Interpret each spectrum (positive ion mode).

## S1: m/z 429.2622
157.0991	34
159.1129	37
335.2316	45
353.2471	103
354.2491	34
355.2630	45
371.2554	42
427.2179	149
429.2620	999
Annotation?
Ion formula C24H38NaO5+; adduct and structure open. Retention 292 s.

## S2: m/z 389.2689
145.1004	282	C11H13+
157.1006	250	C12H13+
159.1159	242	C12H15+
209.1326	306	C16H17+ loss of C8H20O4
227.1418	265	C16H19O+ loss of C8H18O3
245.1535	295	C16H21O2+ loss of C8H16O2
317.2261	337	C24H29+ loss of H8O4
335.2381	840	C24H31O+ loss of 3 H2O
353.2476	999	C24H33O2+ loss of 2 H2O
371.2589	311	C24H35O3+ loss of H2O
Which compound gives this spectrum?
Likely 7-Ketodeoxycholic acid, CC(CCC(=O)O)C1CCC2C3C(=O)CC4CC(O)CCC4(C)C3CC(O)C12C (C24H38O5, [M+H-H2O]+). Likely class: Steroids and steroid derivatives. Retention 293 s.
Possible structures (probability): 7-Ketodeoxycholic acid, CC(CCC(=O)O)C1CCC2C3C(=O)CC4CC(O)CCC4(C)C3CC(O)C12C as [M+H-H2O]+ 0.74; 9(11),(5beta)-Cholenic acid-3alpha-ol-12-one, CC(CCC(=O)O)C1CCC2C3CCC4CC(O)CCC4(C)C3=CC(=O)C12C as [M+H]+ 0.04; not listed 0.22

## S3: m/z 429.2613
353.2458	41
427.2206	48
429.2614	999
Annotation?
Ion formula C24H38NaO5+; adduct and structure open. This scan alone may not settle the call. Retention 293 s.

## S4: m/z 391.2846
119.0843	139	C9H11+
145.1012	130	C11H13+
147.1156	153	C11H15+
159.1148	122
161.1311	101	C12H17+
213.1622	328	C16H21+ loss of C8H18O4
227.1769	104
245.1507	111
355.2642	999	C24H35O2+ loss of 2 H2O
356.2680	273
What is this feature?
C24H39O4+; most likely C24H38O4 as [M+H]+. No structure assigned. Likely class: Steroids and steroid derivatives. This scan alone may not settle the call. Retention 314 s.
Possible structures (probability): CC(CCC(=O)O)C1CCC2C3CC(=O)C4CC(O)CCC4(C)C3CCC12C as [M+H]+ 0.14; 3beta,7beta-Dihydroxychol-5-en-24-oic Acid, CC(CCC(=O)O)C1CCC2C3C(O)C=C4CC(O)CCC4(C)C3CCC12C as [M+H]+ 0.06; Muricholic acid, CC(CCC(=O)O)C1CCC2C3C(O)C(O)C4CC(O)CCC4(C)C3CCC12C as [M+H-H2O]+ 0.04; 12alpha-hydroxy-3-oxo-5beta-cholan-24-oate, CC(CCC(=O)O)C1CCC2C3CCC4CC(=O)CCC4(C)C3CC(O)C12C as [M+H]+ 0.03; not listed 0.73

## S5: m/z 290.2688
88.0762	89	C4H10NO+
118.0862	51	C5H12NO2+ loss of C11H24O
122.0794	31
242.2478	999	C15H32NO+ loss of CH4O2
243.2527	140
272.2579	42	C16H34NO2+ loss of H2O
290.2694	337	precursor
Best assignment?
C16H36NO3+; most likely C16H35NO3 as [M+H]+. No structure assigned. Likely class: Organonitrogen compounds. Retention 321 s.
Possible structures for C16H35NO3 [M+H]+ (probability): N,N-bis(2-hydroxyethyl)dodecan-1-amine oxide, CCCCCCCCCCCC[N+]([O-])(CCO)CCO 0.46; not listed 0.54

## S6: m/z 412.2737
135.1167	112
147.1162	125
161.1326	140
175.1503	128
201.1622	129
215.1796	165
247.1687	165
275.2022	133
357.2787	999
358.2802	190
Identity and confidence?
By mass alone: 161.1326 C12H17+, 147.1162 C11H15+, 135.1167 C10H15+. Retention 358 s.

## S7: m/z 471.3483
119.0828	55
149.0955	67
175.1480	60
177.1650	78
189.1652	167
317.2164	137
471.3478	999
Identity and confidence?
Ion formula C30H47O4+; adduct and structure open. Retention 411 s.

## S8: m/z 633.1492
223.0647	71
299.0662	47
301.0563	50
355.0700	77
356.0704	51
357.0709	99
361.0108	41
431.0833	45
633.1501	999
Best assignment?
Likely siloxane background ion. Retention 540 s.

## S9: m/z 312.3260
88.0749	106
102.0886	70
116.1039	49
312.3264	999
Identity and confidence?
Ion formula C20H42NO+; adduct and structure open. This scan alone may not settle the call. Retention 547 s.

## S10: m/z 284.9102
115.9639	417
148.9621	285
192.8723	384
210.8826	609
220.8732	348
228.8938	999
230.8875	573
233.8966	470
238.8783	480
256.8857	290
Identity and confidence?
Likely inorganic or metal-containing ion. Retention 666 s.

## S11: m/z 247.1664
107.0598	109	C6H7N2+ loss of C6H12N4
124.0866	999	C6H10N3+ loss of C6H9N3
148.0841	181
149.0947	41
165.1135	63	C8H13N4+ loss of C4H6N2
230.8934	46
Identity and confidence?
Best ion formula, uncertain: C12H19N6+. Retention 731 s.

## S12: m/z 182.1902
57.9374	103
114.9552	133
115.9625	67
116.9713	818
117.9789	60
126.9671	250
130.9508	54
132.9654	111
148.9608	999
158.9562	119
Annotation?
Likely inorganic or metal-containing ion. Retention 732 s.

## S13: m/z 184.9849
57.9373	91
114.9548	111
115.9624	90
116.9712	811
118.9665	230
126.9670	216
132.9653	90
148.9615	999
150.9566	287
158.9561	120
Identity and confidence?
Likely inorganic or metal-containing ion. Retention 733 s.

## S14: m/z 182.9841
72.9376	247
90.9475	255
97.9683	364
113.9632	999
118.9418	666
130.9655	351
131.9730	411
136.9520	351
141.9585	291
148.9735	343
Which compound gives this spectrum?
Likely inorganic or metal-containing ion. Retention 742 s.

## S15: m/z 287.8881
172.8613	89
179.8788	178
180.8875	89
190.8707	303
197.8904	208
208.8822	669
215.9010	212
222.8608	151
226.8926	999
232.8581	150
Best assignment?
Likely inorganic or metal-containing ion. Retention 745 s.

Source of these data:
Sample origin: Homo sapiens
MS platform: impact
Material: feces
Treatment: surgery (ileocolonic resection or colectomy)
Clinical group: Crohn's disease
Study: SEED Grants - IBD Fecal
